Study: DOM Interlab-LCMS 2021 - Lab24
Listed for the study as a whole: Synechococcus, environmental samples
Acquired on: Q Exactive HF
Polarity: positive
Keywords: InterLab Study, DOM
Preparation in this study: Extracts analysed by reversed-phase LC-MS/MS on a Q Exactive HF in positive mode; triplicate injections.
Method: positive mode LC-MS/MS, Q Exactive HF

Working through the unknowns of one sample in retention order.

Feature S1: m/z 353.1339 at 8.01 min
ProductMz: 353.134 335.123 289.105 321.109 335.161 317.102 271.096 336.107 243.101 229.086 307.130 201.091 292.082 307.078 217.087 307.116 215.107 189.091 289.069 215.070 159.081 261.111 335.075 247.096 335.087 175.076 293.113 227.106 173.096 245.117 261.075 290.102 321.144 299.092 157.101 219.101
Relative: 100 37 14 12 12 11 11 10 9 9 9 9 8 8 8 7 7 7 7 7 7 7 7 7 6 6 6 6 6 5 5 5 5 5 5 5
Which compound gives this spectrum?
Losses from the precursor: NH3 to 336.107, H2O to 335.123, CH4O to 321.109, C2H4O2 to 293.113. Low-mass fragments fit 157.101 C12H13+.

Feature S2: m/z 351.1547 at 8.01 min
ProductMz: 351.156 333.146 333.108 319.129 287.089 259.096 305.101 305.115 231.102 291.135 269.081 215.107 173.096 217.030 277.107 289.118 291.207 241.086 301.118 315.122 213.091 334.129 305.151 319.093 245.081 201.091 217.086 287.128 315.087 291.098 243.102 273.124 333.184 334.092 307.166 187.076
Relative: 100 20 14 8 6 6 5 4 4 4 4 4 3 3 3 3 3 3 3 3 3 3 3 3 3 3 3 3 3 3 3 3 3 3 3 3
ion: [precursor] - - [C16H19N2O5+ (loss of CH4O)] - [C15H15O4+ (loss of C2H8N2O2)] [C16H17O6+ (loss of CH6N2)] - [C14H15O3+ (loss of C3H8N2O3)] - [C16H13O4+ (loss of CH10N2O2)] [C14H15O2+ (loss of C3H8N2O4)] [C12H13O+ (loss of C5H10N2O5)] - [C15H17O5+ (loss of C2H6N2O)] [C15H17N2O4+ (loss of C2H6O2)] - [C15H13O3+ (loss of C2H10N2O3)] [C16H17N2O4+ (loss of CH6O2)] - [C14H13O2+ (loss of C3H10N2O4)] [C17H20NO6+ (loss of NH3)] - - [C14H13O4+ (loss of C3H10N2O2)] [C13H13O2+ (loss of C4H10N2O4)] [C13H13O3+ (loss of C4H10N2O3)] - - [C14H15N2O5+ (loss of C3H8O)] [C15H15O3+ (loss of C2H8N2O3)] [C15H17N2O3+ (loss of C2H6O3)] - - [C16H23N2O4+ (loss of CO2)] [C12H11O2+ (loss of C5H12N2O4)]
What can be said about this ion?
Tentative composition C17H23N2O6+. Confidence 0.75.

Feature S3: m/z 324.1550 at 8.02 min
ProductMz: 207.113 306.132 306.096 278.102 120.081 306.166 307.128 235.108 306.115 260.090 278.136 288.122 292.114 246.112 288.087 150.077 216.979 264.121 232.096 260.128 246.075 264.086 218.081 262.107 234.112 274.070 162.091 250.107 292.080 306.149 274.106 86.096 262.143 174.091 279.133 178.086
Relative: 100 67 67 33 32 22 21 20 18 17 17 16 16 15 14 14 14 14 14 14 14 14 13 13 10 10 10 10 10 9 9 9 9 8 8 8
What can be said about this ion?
Tentative composition C15H22N3O5+.

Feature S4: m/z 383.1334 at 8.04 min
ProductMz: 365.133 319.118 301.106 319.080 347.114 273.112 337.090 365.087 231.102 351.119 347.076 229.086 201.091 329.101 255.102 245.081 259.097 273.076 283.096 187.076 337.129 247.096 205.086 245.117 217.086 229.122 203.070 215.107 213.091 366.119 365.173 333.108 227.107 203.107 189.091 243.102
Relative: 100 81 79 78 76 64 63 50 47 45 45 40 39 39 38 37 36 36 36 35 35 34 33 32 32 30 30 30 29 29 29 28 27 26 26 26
ion: - [C17H19O6+ (loss of CH2O2 + H2O)] [C17H17O5+ (loss of CH6O4)] - - [C16H17O4+ (loss of C2H6O5)] - - [C14H15O3+ (loss of C4H8O6)] - - [C14H13O3+ (loss of C4H10O6)] [C13H13O2+ (loss of C5H10O7)] - [C16H15O3+ (loss of C2H8O6)] [C14H13O4+ (loss of C4H10O5)] [C15H15O4+ (loss of C3H8O5)] [C15H13O5+ (loss of C3H10O4)] [C17H15O4+ (loss of CH8O5)] [C12H11O2+ (loss of C6H12O7)] [C17H21O7+ (loss of CH2O2)] [C14H15O4+ (loss of C4H8O5)] [C12H13O3+ (loss of C6H10O6)] [C15H17O3+ (loss of C3H6O6)] [C13H13O3+ (loss of C5H10O6)] [C15H17O2+ (loss of C3H6O7)] [C12H11O3+ (loss of C6H12O6)] [C14H15O2+ (loss of C4H8O7)] [C14H13O2+ (loss of C4H10O7)] - - - [C15H15O2+ (loss of C3H8O7)] [C13H15O2+ (loss of C5H8O7)] [C12H13O2+ (loss of C6H10O7)] [C15H15O3+ (loss of C3H8O6)]
Annotation?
Ion C18H23O9+, likely [M+H]+ of C18H22O9; structure open. Confidence 0.88.

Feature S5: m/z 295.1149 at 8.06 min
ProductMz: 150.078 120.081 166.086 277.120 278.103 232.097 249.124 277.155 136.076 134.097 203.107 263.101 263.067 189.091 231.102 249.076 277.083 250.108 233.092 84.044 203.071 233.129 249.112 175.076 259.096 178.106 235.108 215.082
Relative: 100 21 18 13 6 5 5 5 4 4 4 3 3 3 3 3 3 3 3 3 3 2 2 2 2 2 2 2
ion: [C6H8N5+ (loss of C5H7NO4)] [C8H10N+ (loss of C3H5N5O4)] - - - - - - [C8H10NO+ (loss of C3H5N5O3)] - - - - - - - - - - - - - - - - - - -
What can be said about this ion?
Ion C11H15N6O4+, likely [M+H]+ of C11H14N6O4; structure open. This scan alone may not settle the call. Confidence 0.92.
Ranked candidates for C11H14N6O4 [M+H]+: COC(=O)C(NC(=O)Nc1ncnc2nc[nH]c12)C(C)O (in silico) (0.19); not listed (0.81)

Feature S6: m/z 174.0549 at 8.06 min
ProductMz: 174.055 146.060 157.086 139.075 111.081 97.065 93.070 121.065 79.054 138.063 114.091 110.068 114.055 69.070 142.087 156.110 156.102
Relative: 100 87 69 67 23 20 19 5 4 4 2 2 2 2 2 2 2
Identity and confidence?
[M+H]+ of C10H7NO2; a weak lead is 2-quinolinecarboxylic acid, O=C(O)c1ccc2ccccc2n1 or something close to it. Some main peaks are unassigned, so the spectrum may be mixed.

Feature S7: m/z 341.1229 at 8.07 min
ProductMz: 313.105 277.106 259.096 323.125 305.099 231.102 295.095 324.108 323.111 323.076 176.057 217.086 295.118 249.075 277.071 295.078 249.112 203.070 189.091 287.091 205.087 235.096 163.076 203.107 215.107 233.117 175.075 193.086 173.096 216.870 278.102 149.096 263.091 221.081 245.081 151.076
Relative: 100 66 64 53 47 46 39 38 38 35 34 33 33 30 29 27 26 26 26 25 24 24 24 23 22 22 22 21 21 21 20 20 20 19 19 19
ion: - - [C15H15O4+ (loss of CH6O4)] - - [C14H15O3+ (loss of C2H6O5)] - - - - - [C13H13O3+ (loss of C3H8O5)] [C15H19O6+ (loss of CH2O2)] [C13H13O5+ (loss of C3H8O3)] [C14H13O6+ (loss of C2H8O2)] - [C14H17O4+ (loss of C2H4O4)] [C12H11O3+ (loss of C4H10O5)] [C12H13O2+ (loss of C4H8O6)] [C16H15O5+ (loss of 3 H2O)] [C12H13O3+ (loss of C4H8O5)] [C13H15O4+ (loss of C3H6O4)] [C10H11O2+ (loss of C6H10O6)] [C13H15O2+ (loss of C3H6O6)] [C14H15O2+ (loss of C2H6O6)] [C14H17O3+ (loss of C2H4O5)] [C11H11O2+ (loss of C5H10O6)] [C11H13O3+ (loss of C5H8O5)] [C12H13O+ (loss of C4H8O7)] - - [C10H13O+ (loss of C6H8O7)] [C14H15O5+ (loss of C2H6O3)] [C12H13O4+ (loss of C4H8O4)] [C14H13O4+ (loss of C2H8O4)] [C9H11O2+ (loss of C7H10O6)]
Identity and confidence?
Ion C16H21O8+, likely [M+H]+ of C16H20O8; structure open. Confidence 0.86.

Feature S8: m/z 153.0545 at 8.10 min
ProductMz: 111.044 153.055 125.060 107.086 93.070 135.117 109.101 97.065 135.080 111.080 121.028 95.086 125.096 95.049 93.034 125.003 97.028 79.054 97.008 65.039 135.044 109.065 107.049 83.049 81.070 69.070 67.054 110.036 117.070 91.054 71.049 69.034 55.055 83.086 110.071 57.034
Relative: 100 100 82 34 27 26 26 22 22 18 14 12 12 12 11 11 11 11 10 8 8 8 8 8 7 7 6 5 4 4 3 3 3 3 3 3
ion: [C6H7O2+ (loss of C2H2O)] [precursor] [C7H9O2+ (loss of CO)] - - - - [C6H9O+ (loss of C2O2)] - - [C7H5O2+ (loss of CH4O)] - - [C6H7O+ (loss of C2H2O2)] [C6H5O+ (loss of C2H4O2)] - [C5H5O2+ (loss of C3H4O)] [C6H7+ (loss of C2H2O3)] - [C5H5+ (loss of C3H4O3)] [C8H7O2+ (loss of H2O)] [C7H9O+ (loss of CO2)] [C7H7O+ (loss of CH2O2)] [C5H7O+ (loss of C3H2O2)] [C6H9+ (loss of C2O3)] [C5H9+ (loss of C3O3)] [C5H7+ (loss of C3H2O3)] - - - - - - - - -
Best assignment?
Ion C8H9O3+, likely [M+H]+ of C8H8O3; structure open. Confidence 0.75.

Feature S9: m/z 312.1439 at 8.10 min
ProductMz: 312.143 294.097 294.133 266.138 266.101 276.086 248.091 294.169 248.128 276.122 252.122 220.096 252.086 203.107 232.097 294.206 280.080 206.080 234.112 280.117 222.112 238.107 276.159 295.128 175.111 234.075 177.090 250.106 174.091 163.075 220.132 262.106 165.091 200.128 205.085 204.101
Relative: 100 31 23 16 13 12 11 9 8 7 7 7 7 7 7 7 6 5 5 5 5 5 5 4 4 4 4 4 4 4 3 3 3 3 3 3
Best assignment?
Ion C15H22NO6+, likely [M+H]+ of C15H21NO6; structure open.

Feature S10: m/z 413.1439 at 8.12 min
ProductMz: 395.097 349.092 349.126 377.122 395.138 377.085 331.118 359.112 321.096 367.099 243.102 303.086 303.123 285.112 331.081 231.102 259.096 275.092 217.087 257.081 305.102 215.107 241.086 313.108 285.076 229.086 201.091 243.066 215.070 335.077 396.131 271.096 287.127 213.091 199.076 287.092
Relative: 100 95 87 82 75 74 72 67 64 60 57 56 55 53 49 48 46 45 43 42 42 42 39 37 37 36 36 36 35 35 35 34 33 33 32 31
ion: - [C17H17O8+ (loss of C2H8O2)] - [C19H21O8+ (loss of 2 H2O)] - - [C18H19O6+ (loss of CH6O4)] [C19H19O7+ (loss of 3 H2O)] - - [C15H15O3+ (loss of C4H10O7)] [C16H15O6+ (loss of C3H10O4)] [C17H19O5+ (loss of C2H6O5)] [C17H17O4+ (loss of C2H8O6)] [C17H15O7+ (loss of C2H10O3)] [C14H15O3+ (loss of C5H10O7)] [C15H15O4+ (loss of C4H10O6)] [C15H15O5+ (loss of C4H10O5)] [C13H13O3+ (loss of C6H12O7)] - [C16H17O6+ (loss of C3H8O4)] [C14H15O2+ (loss of C5H10O8)] - [C18H17O5+ (loss of CH8O5)] [C16H13O5+ (loss of C3H12O5)] [C14H13O3+ (loss of C5H12O7)] [C13H13O2+] - [C13H11O3+ (loss of C6H14O7)] [C16H15O8+ (loss of C3H10O2)] - [C16H15O4+ (loss of C3H10O6)] [C17H19O4+ (loss of C2H6O6)] [C14H13O2+] [C13H11O2+] [C16H15O5+ (loss of C3H10O5)]
Which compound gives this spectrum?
Ion C19H25O10+, likely [M+H]+ of C19H24O10; structure open. Confidence 0.82.

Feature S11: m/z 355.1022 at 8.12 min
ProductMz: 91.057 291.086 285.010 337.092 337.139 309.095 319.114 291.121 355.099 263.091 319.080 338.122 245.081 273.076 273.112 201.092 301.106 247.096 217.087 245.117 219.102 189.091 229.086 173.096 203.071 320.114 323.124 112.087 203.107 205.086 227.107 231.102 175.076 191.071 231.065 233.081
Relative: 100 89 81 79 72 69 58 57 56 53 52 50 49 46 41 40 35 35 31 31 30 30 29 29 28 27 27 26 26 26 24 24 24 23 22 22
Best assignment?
Losses from the precursor: H2O to 337.092, CH2O2 + H2O to 291.086. Low-mass fragments fit 112.087 C5H10N3+.

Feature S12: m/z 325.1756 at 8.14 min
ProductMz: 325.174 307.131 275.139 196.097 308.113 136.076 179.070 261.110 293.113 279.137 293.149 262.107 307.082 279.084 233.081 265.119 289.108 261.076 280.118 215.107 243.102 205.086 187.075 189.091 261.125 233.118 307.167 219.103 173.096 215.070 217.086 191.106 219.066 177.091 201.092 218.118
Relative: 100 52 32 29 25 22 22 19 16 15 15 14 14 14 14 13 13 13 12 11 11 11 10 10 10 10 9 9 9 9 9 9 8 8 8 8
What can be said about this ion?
Probably not a sample metabolite as such: calcium adduct ion, CaC10H29N4O5+. Confidence 0.58.

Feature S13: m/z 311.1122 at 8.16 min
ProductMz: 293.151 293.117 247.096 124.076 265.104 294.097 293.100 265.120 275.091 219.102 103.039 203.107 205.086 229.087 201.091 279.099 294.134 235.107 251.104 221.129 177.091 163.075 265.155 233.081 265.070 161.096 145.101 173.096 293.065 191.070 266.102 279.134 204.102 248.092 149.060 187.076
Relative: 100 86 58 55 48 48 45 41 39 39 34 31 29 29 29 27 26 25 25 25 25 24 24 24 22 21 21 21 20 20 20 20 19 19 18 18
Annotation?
Ion C15H19O7+, likely [M+H]+ of C15H18O7; structure open.

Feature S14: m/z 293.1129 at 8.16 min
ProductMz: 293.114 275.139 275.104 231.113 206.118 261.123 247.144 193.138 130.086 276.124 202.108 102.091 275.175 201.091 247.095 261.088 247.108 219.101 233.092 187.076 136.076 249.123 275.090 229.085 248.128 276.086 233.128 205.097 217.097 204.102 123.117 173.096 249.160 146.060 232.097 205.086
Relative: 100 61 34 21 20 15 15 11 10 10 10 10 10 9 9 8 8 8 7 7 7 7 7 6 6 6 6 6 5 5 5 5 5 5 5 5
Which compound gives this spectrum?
Tentative composition C14H17N2O5+.

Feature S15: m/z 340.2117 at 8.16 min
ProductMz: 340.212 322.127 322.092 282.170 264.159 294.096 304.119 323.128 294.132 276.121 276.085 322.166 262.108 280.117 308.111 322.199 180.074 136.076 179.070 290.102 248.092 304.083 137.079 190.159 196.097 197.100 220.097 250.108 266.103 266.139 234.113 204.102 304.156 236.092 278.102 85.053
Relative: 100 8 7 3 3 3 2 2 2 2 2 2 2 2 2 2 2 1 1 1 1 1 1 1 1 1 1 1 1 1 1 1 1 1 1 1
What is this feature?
Tentative composition C18H30NO5+. This scan alone may not settle the call.
